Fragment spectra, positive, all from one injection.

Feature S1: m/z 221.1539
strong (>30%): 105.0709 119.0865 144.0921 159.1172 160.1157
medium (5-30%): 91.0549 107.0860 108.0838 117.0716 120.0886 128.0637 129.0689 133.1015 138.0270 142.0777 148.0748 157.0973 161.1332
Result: Ion formula C14H21O2+; adduct and structure open. Some main peaks are unassigned, so the spectrum may be mixed. Eluted at 238 s.

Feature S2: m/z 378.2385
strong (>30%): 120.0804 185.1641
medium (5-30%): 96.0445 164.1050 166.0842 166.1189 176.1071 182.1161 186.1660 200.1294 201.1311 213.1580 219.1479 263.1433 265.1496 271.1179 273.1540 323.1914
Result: [M+H]+ of C20H31N3O4; a weak lead is Ile-Val-Phe, CCC(C)C(N)C(=O)NC(C(=O)NC(Cc1ccccc1)C(=O)O)C(C)C or something close to it. (p = 0.51). Eluted at 243 s.
Ranked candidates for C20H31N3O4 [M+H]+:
  Val-Ile-Phe, CCC(C)C(NC(=O)C(N)C(C)C)C(=O)NC(Cc1ccccc1)C(=O)O: 7%
  Val-Leu-Phe, CC(C)CC(NC(=O)C(N)C(C)C)C(=O)NC(Cc1ccccc1)C(=O)O: 6%
  Ile-Val-Phe, CCC(C)C(N)C(=O)NC(C(=O)NC(Cc1ccccc1)C(=O)O)C(C)C: 5%
  Leu-Val-Phe, CC(C)CC(N)C(=O)NC(C(=O)NC(Cc1ccccc1)C(=O)O)C(C)C: 5%
  none of these: 77%
Assigned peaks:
  263.1433 C19H19O+ loss of CH13N3O3
  219.1479 C13H19N2O+ loss of C7H13NO3
  213.1580 C11H21N2O2+ loss of C9H11NO2
  185.1641 C10H21N2O+ loss of C10H11NO3
  182.1161 C10H16NO2+ loss of C10H16N2O2
  176.1071 C11H14NO+
  166.1189 C5H16N3O3+
  120.0804 C8H10N+
  96.0445 C5H6NO+

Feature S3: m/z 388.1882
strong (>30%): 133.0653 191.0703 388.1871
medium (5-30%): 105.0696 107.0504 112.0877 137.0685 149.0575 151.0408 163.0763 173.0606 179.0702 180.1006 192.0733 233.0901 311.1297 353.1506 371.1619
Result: Ion C20H26N3O5+, likely [M+H]+ of C20H25N3O5; structure open. (p = 0.83). Eluted at 271 s.
Assigned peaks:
  388.1871 C20H26N3O5+ precursor
  371.1619 C20H23N2O5+ loss of NH3
  353.1506 C20H21N2O4+ loss of H2O + NH3
  233.0901 C12H13N2O3+ loss of C8H13NO2
  191.0703 C11H11O3+ loss of C9H15N3O2
  180.1006 C10H14NO2+
  179.0702 C10H11O3+
  173.0606 C11H9O2+
  163.0763 C10H11O2+
  133.0653 C9H9O+
  105.0696 C8H9+

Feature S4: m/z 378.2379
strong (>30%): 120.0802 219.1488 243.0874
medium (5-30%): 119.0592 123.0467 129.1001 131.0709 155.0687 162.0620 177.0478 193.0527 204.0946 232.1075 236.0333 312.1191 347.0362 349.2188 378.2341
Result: Small ions: 120.0802 C8H10N+. Often a marker: 120.0802 (phenylalanine immonium); isomers are possible. Eluted at 262 s.

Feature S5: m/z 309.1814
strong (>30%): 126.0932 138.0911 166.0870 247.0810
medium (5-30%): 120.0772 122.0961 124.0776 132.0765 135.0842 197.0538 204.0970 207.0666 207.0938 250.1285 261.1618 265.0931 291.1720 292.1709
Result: Ion formula probably C16H25N2O4+. Eluted at 268 s.

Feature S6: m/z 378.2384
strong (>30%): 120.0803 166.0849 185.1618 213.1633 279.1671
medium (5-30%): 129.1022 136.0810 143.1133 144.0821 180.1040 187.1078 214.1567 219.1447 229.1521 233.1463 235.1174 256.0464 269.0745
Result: Ion formula probably C20H32N3O4+. Some main peaks are unassigned, so the spectrum may be mixed. Eluted at 253 s.

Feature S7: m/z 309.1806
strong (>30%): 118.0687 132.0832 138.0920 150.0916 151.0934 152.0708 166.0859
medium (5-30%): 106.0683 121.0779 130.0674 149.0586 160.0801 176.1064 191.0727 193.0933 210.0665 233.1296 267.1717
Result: Ion C16H25N2O4+, likely [M+H]+ of C16H24N2O4; structure open. (p = 0.83). Eluted at 271 s.
Assigned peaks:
  267.1717 C14H23N2O3+ loss of C2H2O
  233.1296 C13H17N2O2+ loss of C3H8O2
  176.1064 C11H14NO+ loss of C5H11NO3
  166.0859 C9H12NO2+ loss of C7H13NO2
  152.0708 C8H10NO2+ loss of C8H15NO2
  150.0916 C9H12NO+ loss of C7H13NO3
  149.0586 C9H9O2+ loss of C7H16N2O2
  138.0920 C8H12NO+ loss of C8H13NO3

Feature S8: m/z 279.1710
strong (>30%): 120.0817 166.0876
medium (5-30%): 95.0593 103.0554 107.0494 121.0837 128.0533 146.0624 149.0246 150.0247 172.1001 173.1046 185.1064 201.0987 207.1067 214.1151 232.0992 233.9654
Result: Ion formula probably C15H23N2O3+. Eluted at 254 s.

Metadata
Listed for the study as a whole: Homo sapiens, Rattus norvegicus
Acquired on: maXis
Preparation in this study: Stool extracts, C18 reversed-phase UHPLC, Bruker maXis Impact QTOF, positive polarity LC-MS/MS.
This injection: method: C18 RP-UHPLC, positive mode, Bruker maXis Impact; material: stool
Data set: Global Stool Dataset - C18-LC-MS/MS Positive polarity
